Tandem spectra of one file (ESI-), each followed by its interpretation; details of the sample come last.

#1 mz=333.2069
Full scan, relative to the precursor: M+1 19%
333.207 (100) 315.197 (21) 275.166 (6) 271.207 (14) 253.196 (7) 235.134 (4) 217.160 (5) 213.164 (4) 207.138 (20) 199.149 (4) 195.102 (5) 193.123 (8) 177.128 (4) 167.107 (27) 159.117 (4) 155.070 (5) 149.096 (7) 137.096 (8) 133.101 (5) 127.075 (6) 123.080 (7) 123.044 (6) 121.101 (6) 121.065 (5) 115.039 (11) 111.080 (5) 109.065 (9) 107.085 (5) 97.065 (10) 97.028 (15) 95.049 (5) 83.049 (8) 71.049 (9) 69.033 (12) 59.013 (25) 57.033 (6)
The ion is C20H29O4-. This scan alone may not settle the call. It comes off at 1.6 min. Collision energy 35.

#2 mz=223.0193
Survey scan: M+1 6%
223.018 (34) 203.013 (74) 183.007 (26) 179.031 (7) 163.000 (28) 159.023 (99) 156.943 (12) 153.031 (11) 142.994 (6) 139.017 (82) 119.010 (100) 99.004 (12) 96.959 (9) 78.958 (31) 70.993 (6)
Precursor loses HF to 203.013. It comes off at 1.5 min. Collision energy 35.

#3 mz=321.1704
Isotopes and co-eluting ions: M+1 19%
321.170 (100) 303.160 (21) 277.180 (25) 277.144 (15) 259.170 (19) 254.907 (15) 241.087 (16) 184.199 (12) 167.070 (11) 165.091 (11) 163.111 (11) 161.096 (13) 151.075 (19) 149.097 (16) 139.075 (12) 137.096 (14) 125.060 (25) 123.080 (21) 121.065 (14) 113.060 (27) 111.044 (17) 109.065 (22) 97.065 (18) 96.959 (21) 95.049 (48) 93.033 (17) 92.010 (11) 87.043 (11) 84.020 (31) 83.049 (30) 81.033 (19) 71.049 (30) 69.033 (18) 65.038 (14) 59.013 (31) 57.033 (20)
Ion formula probably C18H25O5-. This scan alone may not settle the call. It comes off at 1.5 min. Collision energy 35.

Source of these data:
MS platform: Q Exactive
Time: 48 hours
Setting: Puget Sound seawater, 8 m depth, summer
Dose: 90 nM
Latitude and longitude as deposited: 48.15 N, 123.01 W
Treatment: 13C7,15N-labelled homarine
Method: HILIC negative mode DDA
Material: marine particulate matter on filter
Data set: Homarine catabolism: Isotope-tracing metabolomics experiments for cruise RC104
